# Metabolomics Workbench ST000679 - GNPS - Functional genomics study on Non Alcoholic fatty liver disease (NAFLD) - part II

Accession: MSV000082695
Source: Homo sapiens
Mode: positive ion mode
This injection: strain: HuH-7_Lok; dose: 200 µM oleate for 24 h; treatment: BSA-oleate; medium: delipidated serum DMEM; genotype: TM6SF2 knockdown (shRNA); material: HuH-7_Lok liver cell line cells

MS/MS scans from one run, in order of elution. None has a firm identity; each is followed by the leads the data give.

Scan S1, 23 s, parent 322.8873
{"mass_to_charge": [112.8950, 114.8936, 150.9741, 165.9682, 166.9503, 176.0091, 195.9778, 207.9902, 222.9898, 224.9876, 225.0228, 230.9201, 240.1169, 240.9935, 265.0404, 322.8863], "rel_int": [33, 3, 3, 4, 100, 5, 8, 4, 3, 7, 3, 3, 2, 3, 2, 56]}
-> Likely inorganic or metal-containing ion. Estimated probability 0.80.

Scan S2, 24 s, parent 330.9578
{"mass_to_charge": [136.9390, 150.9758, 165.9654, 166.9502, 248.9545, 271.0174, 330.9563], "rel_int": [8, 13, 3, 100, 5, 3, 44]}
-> Likely inorganic or metal-containing ion. Estimated probability 0.80.

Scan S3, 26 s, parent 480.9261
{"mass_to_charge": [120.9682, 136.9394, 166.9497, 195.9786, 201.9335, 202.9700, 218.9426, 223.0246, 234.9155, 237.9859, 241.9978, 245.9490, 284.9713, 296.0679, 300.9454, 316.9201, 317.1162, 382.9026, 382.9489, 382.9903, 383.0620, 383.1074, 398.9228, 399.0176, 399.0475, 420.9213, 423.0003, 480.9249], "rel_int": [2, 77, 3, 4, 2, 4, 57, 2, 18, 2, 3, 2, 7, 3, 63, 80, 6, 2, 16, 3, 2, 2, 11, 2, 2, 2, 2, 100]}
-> Likely inorganic or metal-containing ion. Estimated probability 0.80.

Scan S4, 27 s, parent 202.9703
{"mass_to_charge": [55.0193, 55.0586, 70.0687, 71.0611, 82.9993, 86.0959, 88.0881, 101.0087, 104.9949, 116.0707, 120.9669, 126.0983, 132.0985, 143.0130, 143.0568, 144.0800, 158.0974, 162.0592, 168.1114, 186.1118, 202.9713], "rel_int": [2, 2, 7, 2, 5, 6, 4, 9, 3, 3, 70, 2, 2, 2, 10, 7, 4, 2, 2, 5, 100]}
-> Probably not a sample metabolite as such: salt cluster ion, C2H6O6PNa2+. A better scan would help confirm this. Estimated probability 0.95.

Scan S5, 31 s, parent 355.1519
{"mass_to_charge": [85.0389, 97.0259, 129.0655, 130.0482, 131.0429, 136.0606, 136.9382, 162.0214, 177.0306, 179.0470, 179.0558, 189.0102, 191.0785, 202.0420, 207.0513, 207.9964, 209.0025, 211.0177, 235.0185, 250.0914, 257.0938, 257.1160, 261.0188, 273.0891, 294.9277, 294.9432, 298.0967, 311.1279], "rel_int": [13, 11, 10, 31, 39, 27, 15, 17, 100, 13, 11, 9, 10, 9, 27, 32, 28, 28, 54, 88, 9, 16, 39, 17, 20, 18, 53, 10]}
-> Low-mass fragments fit 129.0655 C5H9N2O2+, 85.0389 C3H5N2O+.

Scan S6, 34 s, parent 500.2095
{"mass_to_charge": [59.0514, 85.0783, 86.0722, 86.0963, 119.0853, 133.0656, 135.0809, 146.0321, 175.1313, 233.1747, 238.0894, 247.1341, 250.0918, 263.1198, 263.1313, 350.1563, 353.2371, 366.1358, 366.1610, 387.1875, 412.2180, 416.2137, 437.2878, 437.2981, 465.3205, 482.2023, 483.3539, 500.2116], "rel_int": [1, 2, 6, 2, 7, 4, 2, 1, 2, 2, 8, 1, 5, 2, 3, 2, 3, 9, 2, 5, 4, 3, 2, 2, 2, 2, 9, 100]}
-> Low-mass fragments fit 135.0809 C9H11O+, 119.0853 C9H11+, 86.0963 C5H12N+. Often a marker: 86.0963 (leucine or isoleucine immonium); isomers are possible.

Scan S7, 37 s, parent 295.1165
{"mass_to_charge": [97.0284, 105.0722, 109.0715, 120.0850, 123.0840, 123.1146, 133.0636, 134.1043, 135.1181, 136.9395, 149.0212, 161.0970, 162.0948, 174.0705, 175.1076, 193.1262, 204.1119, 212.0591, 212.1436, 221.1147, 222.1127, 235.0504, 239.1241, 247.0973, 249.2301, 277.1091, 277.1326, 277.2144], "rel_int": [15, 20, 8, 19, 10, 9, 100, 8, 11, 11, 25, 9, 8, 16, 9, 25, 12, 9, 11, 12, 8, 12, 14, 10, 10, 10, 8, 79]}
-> Precursor loses C2H2O3 to 221.1147, C6H10O5 to 133.0636.

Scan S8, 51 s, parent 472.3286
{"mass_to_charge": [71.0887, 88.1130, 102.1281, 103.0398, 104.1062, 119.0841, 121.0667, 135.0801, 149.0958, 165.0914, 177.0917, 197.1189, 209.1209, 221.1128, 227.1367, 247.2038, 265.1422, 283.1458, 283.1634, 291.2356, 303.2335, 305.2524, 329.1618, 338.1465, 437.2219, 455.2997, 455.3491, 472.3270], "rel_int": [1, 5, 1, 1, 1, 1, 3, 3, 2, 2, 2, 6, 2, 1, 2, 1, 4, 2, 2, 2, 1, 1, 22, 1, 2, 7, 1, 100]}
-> Precursor loses NH3 to 455.2997. Low-mass fragments fit 104.1062 C5H14NO+, 103.0398 C4H7O3+, 102.1281 C6H16N+.

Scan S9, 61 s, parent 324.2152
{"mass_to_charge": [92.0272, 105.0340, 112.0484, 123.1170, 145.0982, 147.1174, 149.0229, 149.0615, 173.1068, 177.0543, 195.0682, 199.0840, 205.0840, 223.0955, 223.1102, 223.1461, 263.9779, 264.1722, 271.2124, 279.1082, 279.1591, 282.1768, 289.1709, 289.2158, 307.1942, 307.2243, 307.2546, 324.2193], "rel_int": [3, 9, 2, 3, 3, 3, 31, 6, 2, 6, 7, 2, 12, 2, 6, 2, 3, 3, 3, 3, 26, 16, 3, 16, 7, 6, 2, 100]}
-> Low-mass fragments fit 173.1068 C11H13N2+, 123.1170 C9H15+.

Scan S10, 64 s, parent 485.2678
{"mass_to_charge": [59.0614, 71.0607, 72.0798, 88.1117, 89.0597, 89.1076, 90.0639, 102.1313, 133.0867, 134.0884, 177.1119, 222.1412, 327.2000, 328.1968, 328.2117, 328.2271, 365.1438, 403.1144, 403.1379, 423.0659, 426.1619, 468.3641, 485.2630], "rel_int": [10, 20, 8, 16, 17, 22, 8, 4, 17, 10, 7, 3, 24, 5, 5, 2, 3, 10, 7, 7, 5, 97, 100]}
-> Low-mass fragments fit 133.0867 C6H13O3+, 89.1076 C4H13N2+, 71.0607 C3H7N2+. Often a marker: 133.0867 (polyethylene glycol unit); isomers are possible.

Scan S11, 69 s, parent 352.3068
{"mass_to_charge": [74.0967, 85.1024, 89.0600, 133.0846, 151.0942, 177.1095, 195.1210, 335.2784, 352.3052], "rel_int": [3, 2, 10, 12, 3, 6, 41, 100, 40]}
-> Precursor loses NH3 to 335.2784. Best ion formula, uncertain: C18H42NO5+. This ion alone may not settle the call. Estimated probability 0.84.

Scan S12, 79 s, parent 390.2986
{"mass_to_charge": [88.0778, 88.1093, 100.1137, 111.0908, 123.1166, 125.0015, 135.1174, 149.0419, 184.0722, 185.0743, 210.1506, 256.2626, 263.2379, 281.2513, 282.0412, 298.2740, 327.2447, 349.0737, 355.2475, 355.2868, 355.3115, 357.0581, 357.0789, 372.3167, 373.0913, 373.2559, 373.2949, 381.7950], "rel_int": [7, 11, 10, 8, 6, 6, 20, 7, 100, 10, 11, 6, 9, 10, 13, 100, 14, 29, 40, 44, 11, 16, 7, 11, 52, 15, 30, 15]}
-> Low-mass fragments fit 135.1174 C10H15+, 123.1166 C9H15+, 111.0908 C6H11N2+.

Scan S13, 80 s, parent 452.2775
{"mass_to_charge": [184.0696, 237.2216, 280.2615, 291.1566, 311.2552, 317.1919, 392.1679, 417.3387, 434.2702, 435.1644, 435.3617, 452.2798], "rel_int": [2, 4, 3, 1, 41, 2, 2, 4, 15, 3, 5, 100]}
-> The ion is C21H43NO7P+. A better scan would help confirm this.

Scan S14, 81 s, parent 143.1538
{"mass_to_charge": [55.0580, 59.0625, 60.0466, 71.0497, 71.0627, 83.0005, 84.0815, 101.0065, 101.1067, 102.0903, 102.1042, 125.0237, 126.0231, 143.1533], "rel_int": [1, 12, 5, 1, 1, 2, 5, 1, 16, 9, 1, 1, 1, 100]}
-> Precursor loses C3H6 to 101.1067. C8H19N2+; most likely C8H18N2 as [M+H]+. No structure assigned.

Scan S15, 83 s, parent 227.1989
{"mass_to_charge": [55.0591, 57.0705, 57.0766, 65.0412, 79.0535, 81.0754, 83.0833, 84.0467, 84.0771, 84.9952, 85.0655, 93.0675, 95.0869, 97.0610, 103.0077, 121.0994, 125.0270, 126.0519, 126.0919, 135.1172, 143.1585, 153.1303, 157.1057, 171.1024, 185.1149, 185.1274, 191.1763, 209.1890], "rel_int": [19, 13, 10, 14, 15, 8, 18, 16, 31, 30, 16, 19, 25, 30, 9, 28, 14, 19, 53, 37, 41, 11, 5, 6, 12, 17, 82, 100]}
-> Precursor loses 2 H2O to 191.1763.

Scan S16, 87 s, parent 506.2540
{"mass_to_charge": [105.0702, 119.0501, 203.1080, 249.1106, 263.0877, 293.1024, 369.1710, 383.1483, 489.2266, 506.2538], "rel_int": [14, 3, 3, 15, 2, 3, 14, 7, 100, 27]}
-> Precursor loses NH3 to 489.2266. Best ion formula, uncertain: C30H36NO6+. Estimated probability 0.57.

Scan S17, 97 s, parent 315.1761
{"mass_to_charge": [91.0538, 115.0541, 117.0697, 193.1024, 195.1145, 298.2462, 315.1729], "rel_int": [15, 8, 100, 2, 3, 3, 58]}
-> Best ion formula, uncertain: C23H23O+. Estimated probability 0.78.

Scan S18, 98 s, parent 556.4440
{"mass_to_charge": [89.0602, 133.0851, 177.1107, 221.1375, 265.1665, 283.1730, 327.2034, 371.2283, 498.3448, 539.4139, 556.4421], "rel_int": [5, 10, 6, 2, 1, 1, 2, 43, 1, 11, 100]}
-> Precursor loses NH3 to 539.4139. Likely Octaethylene glycol monododecyl ether, CCCCCCCCCCCCOCCOCCOCCOCCOCCOCCOCCOCCO or a close isomer (C28H58O9, [M+NH4]+). Likely class: Organooxygen compounds. Estimated probability 0.71.
Structure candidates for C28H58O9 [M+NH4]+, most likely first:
Octaethylene glycol monododecyl ether, CCCCCCCCCCCCOCCOCCOCCOCCOCCOCCOCCOCCO (0.71)
not listed (0.29)

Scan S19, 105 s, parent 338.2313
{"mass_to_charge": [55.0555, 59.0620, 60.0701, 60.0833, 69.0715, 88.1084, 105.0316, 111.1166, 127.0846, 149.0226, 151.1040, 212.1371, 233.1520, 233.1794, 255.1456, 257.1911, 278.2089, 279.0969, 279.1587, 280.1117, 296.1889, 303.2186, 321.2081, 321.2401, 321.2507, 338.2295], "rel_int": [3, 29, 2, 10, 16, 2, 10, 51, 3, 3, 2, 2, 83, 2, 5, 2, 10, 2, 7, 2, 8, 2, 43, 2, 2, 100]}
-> Precursor loses C2H4O2 to 278.2089. Low-mass fragments fit 111.1166 C8H15+.
